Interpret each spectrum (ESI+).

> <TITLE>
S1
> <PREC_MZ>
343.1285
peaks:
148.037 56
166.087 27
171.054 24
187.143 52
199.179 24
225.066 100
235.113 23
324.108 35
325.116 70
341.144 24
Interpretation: Mass differences fit H2O to 325.116. No formula scored well. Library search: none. Retention time: 3.4 min.

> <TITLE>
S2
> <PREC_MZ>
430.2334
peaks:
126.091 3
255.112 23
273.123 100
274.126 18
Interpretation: Ion C23H32N3O5+, likely [M+H]+ of C23H31N3O5; structure open. Retention time: 4.0 min.
Assigned peaks: m/z 255.112 C15H15N2O2+; m/z 273.123 C15H17N2O3+

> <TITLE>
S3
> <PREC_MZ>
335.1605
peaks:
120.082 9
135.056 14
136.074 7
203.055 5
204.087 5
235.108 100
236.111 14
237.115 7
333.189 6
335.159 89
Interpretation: Tentative composition C17H23N2O5+. Retention time: 3.1 min.
Assigned peaks: m/z 120.082 C8H10N+; m/z 135.056 C7H7N2O+; m/z 204.087 C8H14NO5+; m/z 235.108 C12H15N2O3+; m/z 335.159 C17H23N2O5+ (precursor)

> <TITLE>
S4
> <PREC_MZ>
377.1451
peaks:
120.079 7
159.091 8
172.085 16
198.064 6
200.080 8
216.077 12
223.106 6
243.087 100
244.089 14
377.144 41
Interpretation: Likely Riboflavin, Cc1cc2nc3c(=O)[nH]c(=O)nc-3n(CC(O)C(O)C(O)CO)c2cc1C (C17H20N4O6, [M+H]+). Class: Pteridines and derivatives. Retention time: 3.2 min.
Candidates for C17H20N4O6 [M+H]+, with the chance of each: Riboflavin, Cc1cc2nc3c(=O)[nH]c(=O)nc-3n(CC(O)C(O)C(O)CO)c2cc1C: 89%; none of these: 11%
Assigned peaks: m/z 159.091 C10H11N2+; m/z 200.080 C11H10N3O+; m/z 216.077 C11H10N3O2+; m/z 223.106 C11H15N2O3+; m/z 377.144 C17H21N4O6+ (precursor)

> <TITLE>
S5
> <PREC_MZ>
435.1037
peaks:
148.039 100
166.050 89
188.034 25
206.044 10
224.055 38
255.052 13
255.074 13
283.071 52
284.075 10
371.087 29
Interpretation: Ion C19H19N2O10+, likely [M+H]+ of C19H18N2O10; structure open. Retention time: 4.0 min.
Assigned peaks: m/z 148.039 C8H6NO2+; m/z 166.050 C8H8NO3+; m/z 188.034 C10H6NO3+; m/z 206.044 C10H8NO4+; m/z 224.055 C10H10NO5+; m/z 255.052 C14H9NO4+•; m/z 255.074 C11H13NO6+•; m/z 283.071 C15H11N2O4+; m/z 371.087 C18H15N2O7+

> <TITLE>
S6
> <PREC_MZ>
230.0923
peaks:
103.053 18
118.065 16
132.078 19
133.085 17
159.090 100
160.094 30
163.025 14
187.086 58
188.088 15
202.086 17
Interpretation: The ion is C12H12N3O2+. Another ion of the same compound would help confirm this. Some main peaks are unassigned, so the spectrum may be mixed. Retention time: 3.9 min.

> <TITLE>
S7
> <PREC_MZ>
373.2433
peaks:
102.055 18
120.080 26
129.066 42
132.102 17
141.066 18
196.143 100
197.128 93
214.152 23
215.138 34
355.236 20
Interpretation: Ion C17H33N4O5+, likely [M+H]+ of C17H32N4O5; structure open. Retention time: 3.4 min.
Assigned peaks: m/z 102.055 C4H8NO2+; m/z 120.080 C8H10N+; m/z 129.066 C5H9N2O2+; m/z 132.102 C6H14NO2+; m/z 141.066 C6H9N2O2+; m/z 197.128 C10H17N2O2+; m/z 215.138 C10H19N2O3+

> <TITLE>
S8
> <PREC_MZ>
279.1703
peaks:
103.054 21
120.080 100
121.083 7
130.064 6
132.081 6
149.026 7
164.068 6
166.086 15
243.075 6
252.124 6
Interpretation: Ion C15H23N2O3+, likely [M+H]+ of C15H22N2O3; structure open. Retention time: 3.1 min.
Assigned peaks: m/z 103.054 C8H7+; m/z 120.080 C8H10N+; m/z 130.064 C9H8N+; m/z 132.081 C9H10N+; m/z 166.086 C9H12NO2+

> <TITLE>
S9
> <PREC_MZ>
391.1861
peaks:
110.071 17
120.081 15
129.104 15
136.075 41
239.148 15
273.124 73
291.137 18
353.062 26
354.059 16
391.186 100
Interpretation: Low-mass fragments fit 120.081 C8H10N+. Possible markers: 120.081 (phenylalanine immonium). No formula scored well. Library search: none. Retention time: 3.5 min.

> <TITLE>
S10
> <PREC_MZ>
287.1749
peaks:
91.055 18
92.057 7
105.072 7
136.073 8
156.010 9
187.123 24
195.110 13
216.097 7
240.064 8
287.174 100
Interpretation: Low-mass fragments fit 91.055 C7H7+. Possible markers: 91.055 (benzyl or tropylium). No formula scored well. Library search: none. Retention time: 4.0 min.

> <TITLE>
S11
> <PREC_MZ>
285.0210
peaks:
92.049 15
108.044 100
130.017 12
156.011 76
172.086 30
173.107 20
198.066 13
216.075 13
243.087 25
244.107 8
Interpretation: [M+H]+ of C10H9ClN4O2S; best candidate, uncertain: Sulfaclozine, Nc1ccc(S(=O)(=O)Nc2cncc(Cl)n2)cc1. Class: Benzene and substituted derivatives. Retention time: 3.6 min.
Candidates for C10H9ClN4O2S [M+H]+, with the chance of each: Sulfaclozine, Nc1ccc(S(=O)(=O)Nc2cncc(Cl)n2)cc1: 56%; Sulfachloropyridazine, Nc1ccc(S(=O)(=O)Nc2ccc(Cl)nn2)cc1: 23%; sulfachlorpyrazine, Nc1ccc(S(=O)(=O)Nc2cnc(Cl)cn2)cc1: 3%; none of these: 18%
Assigned peaks: m/z 92.049 C6H6N+; m/z 108.044 C6H6NO+; m/z 130.017 C4H5ClN3+; m/z 156.011 C6H6NO2S+; m/z 172.086 C10H10N3+

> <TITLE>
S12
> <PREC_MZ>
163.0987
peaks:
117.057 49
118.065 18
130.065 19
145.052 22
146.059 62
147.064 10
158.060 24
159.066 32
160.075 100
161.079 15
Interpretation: Mass differences fit C2H6O to 117.057. Low-mass fragments fit 118.065 C8H8N+. Tentative formulas, best first: C8H11N4+ (score 0.09, explains 40%). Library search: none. Retention time: 3.2 min.

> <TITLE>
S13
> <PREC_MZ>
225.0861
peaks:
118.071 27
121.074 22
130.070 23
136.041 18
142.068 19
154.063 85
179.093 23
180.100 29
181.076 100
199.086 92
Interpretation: No formula scored well. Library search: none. Retention time: 3.4 min.

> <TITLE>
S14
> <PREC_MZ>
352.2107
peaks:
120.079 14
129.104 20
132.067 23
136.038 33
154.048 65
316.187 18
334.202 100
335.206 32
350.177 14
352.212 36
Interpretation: Mass differences fit 2 H2O to 316.187. No formula scored well. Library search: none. Retention time: 3.5 min.

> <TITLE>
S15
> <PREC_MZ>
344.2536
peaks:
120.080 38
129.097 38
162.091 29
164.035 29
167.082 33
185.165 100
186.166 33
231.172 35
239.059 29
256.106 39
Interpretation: Tentative composition C17H34N3O4+. A better scan would help confirm this. Some main peaks are unassigned, so the spectrum may be mixed. Retention time: 3.8 min.

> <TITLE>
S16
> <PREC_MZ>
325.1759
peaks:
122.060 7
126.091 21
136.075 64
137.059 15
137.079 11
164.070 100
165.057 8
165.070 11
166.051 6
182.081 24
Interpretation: Tentative composition C16H25N2O5+. The call may need more than this one scan. Retention time: 3.8 min.
Assigned peaks: m/z 122.060 C7H8NO+; m/z 126.091 C7H12NO+; m/z 136.075 C8H10NO+; m/z 137.059 C8H9O2+; m/z 164.070 C9H10NO2+; m/z 165.070 C13H9+; m/z 182.081 C9H12NO3+

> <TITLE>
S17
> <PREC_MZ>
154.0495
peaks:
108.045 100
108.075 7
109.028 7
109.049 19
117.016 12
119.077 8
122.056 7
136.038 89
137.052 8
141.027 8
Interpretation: Mass differences fit H2O to 136.038. Tentative formulas, best first: C7H8NO3+ (score 0.95, explains 34%). The first would be C7H7NO3 as [M+H]+. Assuming C7H8NO3+: main product ions: 136.038 C7H6NO2+, 109.028 C6H5O2+, 108.045 C6H6NO+. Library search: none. Retention time: 3.9 min.

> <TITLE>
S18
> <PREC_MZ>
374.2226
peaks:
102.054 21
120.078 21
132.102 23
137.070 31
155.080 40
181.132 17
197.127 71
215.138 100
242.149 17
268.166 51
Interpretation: Low-mass fragments fit 102.054 C4H8NO2+. No formula scored well. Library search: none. Retention time: 3.5 min.

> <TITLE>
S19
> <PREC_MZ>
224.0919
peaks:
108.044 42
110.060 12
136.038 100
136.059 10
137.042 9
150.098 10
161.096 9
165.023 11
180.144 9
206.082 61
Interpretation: Ion C11H14NO4+, likely [M+H]+ of C11H13NO4; structure open. Retention time: 4.0 min.
Assigned peaks: m/z 108.044 C6H6NO+; m/z 110.060 C6H8NO+; m/z 136.038 C7H6NO2+; m/z 206.082 C11H12NO3+

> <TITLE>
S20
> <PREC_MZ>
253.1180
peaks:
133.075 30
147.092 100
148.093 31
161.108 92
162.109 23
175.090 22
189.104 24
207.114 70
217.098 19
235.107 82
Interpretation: Tentative composition C12H17N2O4+. Another ion of the same compound would help confirm this. Retention time: 3.7 min.
Assigned peaks: m/z 133.075 C8H9N2+; m/z 147.092 C9H11N2+; m/z 161.108 C10H13N2+; m/z 207.114 C11H15N2O2+; m/z 217.098 C12H13N2O2+; m/z 235.107 C12H15N2O3+

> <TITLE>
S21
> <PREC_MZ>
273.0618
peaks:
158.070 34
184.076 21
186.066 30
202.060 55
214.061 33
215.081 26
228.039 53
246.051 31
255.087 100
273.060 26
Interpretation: Tentative composition C12H9N4O4+. Retention time: 3.2 min.

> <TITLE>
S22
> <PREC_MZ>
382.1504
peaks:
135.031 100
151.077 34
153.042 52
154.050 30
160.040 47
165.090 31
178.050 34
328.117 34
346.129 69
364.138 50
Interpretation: Mass differences fit H2O to 364.138, 2 H2O to 346.129, 3 H2O to 328.117. Tentative formulas, best first: C18H24NO8+ (score 0.78, explains 91%); C19H28NO3S2+ (score 0.08, explains 96%). The first would be C18H23NO8 as [M+H]+. Assuming C18H24NO8+: main product ions: 364.138 C18H22NO7+, 346.129 C18H20NO6+, 328.117 C18H18NO5+, 178.050 C9H8NO3+, 165.090 C10H13O2+, 160.040 C9H6NO2+, 154.050 C7H8NO3+. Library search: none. Retention time: 3.7 min.

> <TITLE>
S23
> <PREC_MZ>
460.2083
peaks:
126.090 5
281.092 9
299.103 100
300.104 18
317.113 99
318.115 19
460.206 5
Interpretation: Tentative composition C23H30N3O7+. Retention time: 4.1 min.
Assigned peaks: m/z 126.090 C7H12NO+; m/z 281.092 C16H13N2O3+; m/z 299.103 C16H15N2O4+; m/z 317.113 C16H17N2O5+; m/z 460.206 C23H30N3O7+ (precursor)

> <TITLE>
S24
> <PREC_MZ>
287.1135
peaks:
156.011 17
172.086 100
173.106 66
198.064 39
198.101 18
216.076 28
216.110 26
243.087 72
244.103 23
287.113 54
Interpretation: Likely 10-(2-hydroxyethyl)-7,8-dimethylbenzo[g]pteridine-2,4-dione, Cc1cc2nc3c(=O)[nH]c(=O)nc-3n(CCO)c2cc1C (C14H14N4O3, [M+H]+). Retention time: 3.5 min.
Candidates for C14H14N4O3 [M+H]+, with the chance of each: 10-(2-hydroxyethyl)-7,8-dimethylbenzo[g]pteridine-2,4-dione, Cc1cc2nc3c(=O)[nH]c(=O)nc-3n(CCO)c2cc1C: 75%; none of these: 25%
Assigned peaks: m/z 172.086 C10H10N3+; m/z 173.106 C11H13N2+; m/z 198.101 C12H12N3+; m/z 216.076 C11H10N3O2+; m/z 243.087 C12H11N4O2+; m/z 287.113 C14H15N4O3+ (precursor)

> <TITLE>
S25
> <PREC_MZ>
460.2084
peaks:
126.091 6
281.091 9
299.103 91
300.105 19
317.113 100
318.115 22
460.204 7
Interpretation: Tentative composition C23H30N3O7+. Retention time: 4.0 min.
Assigned peaks: m/z 126.091 C7H12NO+; m/z 281.091 C16H13N2O3+; m/z 299.103 C16H15N2O4+; m/z 317.113 C16H17N2O5+; m/z 460.204 C23H30N3O7+ (precursor)

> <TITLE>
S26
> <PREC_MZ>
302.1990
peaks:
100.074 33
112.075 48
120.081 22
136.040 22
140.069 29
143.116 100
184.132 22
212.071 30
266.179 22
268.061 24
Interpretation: Mass differences fit 2 H2O to 266.179. No formula scored well. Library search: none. Retention time: 3.4 min.

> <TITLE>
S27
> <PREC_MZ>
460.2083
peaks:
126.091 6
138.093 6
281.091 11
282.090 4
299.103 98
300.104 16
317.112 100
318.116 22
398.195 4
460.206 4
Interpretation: Tentative composition C23H30N3O7+. Retention time: 3.8 min.
Assigned peaks: m/z 126.091 C7H12NO+; m/z 281.091 C16H13N2O3+; m/z 299.103 C16H15N2O4+; m/z 317.112 C16H17N2O5+; m/z 460.206 C23H30N3O7+ (precursor)

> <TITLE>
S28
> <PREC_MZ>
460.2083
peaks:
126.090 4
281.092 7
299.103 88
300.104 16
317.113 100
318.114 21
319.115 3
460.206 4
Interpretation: Tentative composition C23H30N3O7+. Retention time: 4.0 min.
Assigned peaks: m/z 281.092 C16H13N2O3+; m/z 299.103 C16H15N2O4+; m/z 317.113 C16H17N2O5+; m/z 460.206 C23H30N3O7+ (precursor)

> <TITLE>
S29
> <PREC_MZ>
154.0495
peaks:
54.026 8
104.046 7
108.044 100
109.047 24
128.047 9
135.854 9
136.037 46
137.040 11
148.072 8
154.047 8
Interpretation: Ion C7H8NO3+, likely [M+H]+ of C7H7NO3; structure open. A better scan would help confirm this. Retention time: 3.1 min.
Assigned peaks: m/z 108.044 C6H6NO+

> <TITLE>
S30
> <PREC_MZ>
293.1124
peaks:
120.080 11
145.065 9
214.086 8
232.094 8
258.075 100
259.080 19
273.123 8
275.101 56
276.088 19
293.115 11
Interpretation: Tentative composition C14H17N2O5+. Retention time: 3.3 min.
Assigned peaks: m/z 120.080 C8H10N+; m/z 145.065 C10H9O+; m/z 214.086 C13H12NO2+; m/z 258.075 C14H12NO4+; m/z 275.101 C14H15N2O4+; m/z 276.088 C14H14NO5+; m/z 293.115 C14H17N2O5+ (precursor)

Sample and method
Species: Homo sapiens
MS platform: maXis
Study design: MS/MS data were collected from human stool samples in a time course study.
Material: stool
Method: maXis instrument, MS/MS
Study: Human Stool Study from Human Stool
Accession: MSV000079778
